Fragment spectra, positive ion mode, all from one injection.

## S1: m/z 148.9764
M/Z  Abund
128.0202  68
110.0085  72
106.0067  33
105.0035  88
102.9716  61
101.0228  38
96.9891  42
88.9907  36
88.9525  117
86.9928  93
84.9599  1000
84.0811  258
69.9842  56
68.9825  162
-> Neutral losses: CH2O2 + H2O to 84.9599. Retention time: 0.2 min.

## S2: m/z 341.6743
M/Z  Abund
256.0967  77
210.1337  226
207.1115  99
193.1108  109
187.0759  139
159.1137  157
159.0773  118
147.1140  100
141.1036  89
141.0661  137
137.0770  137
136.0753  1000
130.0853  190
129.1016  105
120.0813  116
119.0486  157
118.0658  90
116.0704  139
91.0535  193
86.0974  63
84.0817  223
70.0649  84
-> Fragments with one fitting formula: 141.0661 C6H9N2O2+, 120.0813 C8H10N+, 118.0658 C8H8N+, 116.0704 C5H10NO2+, 91.0535 C7H7+, 84.0817 C5H10N+, 70.0649 C4H8N+. Possible markers: 91.0535 (benzyl or tropylium), 84.0817 (lysine or pipecolate immonium). Retention time: 2.9 min.

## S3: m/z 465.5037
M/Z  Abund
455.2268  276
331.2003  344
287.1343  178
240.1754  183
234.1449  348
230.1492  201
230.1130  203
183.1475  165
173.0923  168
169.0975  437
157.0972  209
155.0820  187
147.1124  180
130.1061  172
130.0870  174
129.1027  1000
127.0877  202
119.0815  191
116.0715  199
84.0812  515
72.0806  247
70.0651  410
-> Fragments with one fitting formula: 173.0923 C7H13N2O3+, 169.0975 C8H13N2O2+, 155.0820 C7H11N2O2+, 147.1124 C6H15N2O2+, 130.0870 C6H12NO2+, 129.1027 C6H13N2O+, 119.0815 C4H11N2O2+, 116.0715 C5H10NO2+, 84.0812 C5H10N+, 72.0806 C4H10N+, 70.0651 C4H8N+. Possible markers: 84.0812 (lysine or pipecolate immonium), 70.0651 (proline immonium). Retention time: 3.1 min.

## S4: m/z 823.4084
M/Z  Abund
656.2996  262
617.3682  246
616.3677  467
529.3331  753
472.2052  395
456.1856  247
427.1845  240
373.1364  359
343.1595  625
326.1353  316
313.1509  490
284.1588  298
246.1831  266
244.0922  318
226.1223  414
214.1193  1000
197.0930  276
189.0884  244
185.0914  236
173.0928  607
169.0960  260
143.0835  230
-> No annotation. Retention time: 3.4 min.

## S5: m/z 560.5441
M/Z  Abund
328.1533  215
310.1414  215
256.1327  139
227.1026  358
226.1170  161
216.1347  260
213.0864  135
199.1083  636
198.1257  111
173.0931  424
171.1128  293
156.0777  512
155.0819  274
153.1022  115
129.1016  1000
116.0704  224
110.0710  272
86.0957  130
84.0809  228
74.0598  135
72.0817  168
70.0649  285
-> Fragments with one fitting formula: 155.0819 C7H11N2O2+, 116.0704 C5H10NO2+, 110.0710 C5H8N3+, 86.0957 C5H12N+, 84.0809 C5H10N+, 74.0598 C3H8NO+, 72.0817 C4H10N+, 70.0649 C4H8N+. Possible markers: 110.0710 (histidine immonium), 84.0809 (lysine or pipecolate immonium), 70.0649 (proline immonium). Retention time: 3.4 min.

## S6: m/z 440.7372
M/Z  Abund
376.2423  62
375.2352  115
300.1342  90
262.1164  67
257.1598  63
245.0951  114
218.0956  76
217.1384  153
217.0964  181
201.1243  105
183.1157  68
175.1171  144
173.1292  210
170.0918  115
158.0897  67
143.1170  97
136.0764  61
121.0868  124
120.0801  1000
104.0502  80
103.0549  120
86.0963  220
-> Fragments with one fitting formula: 170.0918 C7H12N3O2+, 136.0764 C8H10NO+, 121.0868 C5H13O3+, 120.0801 C8H10N+, 104.0502 C7H6N+, 103.0549 C8H7+, 86.0963 C5H12N+. Possible markers: 120.0801 (phenylalanine immonium), 86.0963 (leucine or isoleucine immonium). Retention time: 3.8 min.

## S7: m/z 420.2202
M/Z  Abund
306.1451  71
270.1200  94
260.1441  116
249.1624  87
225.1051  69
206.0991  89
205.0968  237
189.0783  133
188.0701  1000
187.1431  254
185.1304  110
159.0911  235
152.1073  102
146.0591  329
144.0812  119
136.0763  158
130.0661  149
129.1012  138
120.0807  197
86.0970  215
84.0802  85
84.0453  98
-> Fragments with one fitting formula: 159.0911 C10H11N2+, 152.1073 C9H14NO+, 144.0812 C10H10N+, 136.0763 C8H10NO+, 130.0661 C9H8N+, 120.0807 C8H10N+, 86.0970 C5H12N+, 84.0802 C5H10N+. Possible markers: 159.0911 (tryptophan immonium), 136.0763 (tyrosine immonium), 120.0807 (phenylalanine immonium). Retention time: 3.8 min.

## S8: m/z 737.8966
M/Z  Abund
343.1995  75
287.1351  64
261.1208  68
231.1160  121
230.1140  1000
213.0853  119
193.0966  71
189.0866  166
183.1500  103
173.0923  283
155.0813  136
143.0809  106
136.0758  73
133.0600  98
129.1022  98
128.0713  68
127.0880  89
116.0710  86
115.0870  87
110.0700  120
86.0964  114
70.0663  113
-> Fragments with one fitting formula: 173.0923 C7H13N2O3+, 143.0809 C6H11N2O2+, 136.0758 C8H10NO+, 128.0713 C6H10NO2+, 116.0710 C5H10NO2+, 115.0870 C5H11N2O+, 86.0964 C5H12N+. Retention time: 3.9 min.

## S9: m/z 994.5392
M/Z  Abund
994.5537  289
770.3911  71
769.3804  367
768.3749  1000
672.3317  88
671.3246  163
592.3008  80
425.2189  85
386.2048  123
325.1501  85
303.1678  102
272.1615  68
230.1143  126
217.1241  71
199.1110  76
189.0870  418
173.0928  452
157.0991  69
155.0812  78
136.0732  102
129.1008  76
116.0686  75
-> Unknown. Retention time: 4.0 min.

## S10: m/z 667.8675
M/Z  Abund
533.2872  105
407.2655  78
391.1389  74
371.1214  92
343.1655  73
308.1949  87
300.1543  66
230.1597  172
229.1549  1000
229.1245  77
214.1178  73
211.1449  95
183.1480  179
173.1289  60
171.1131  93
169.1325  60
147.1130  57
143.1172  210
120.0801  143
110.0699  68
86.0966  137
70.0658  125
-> Fragments with one fitting formula: 171.1131 C8H15N2O2+, 147.1130 C6H15N2O2+, 120.0801 C8H10N+, 86.0966 C5H12N+, 70.0658 C4H8N+. Retention time: 4.5 min.

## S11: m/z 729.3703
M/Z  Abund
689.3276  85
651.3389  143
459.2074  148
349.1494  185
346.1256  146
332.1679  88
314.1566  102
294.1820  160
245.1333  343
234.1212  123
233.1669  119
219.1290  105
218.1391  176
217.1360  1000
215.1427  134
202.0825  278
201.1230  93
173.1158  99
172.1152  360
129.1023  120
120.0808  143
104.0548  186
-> Fragments with one fitting formula: 120.0808 C8H10N+. Retention time: 4.6 min.

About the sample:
Organism: Acinonyx jubatus
MS platform: maXis
Sample: treatment: original diet (Special Beef); method: C18 positive ESI maXis; material: feces; health: healthy
Dataset: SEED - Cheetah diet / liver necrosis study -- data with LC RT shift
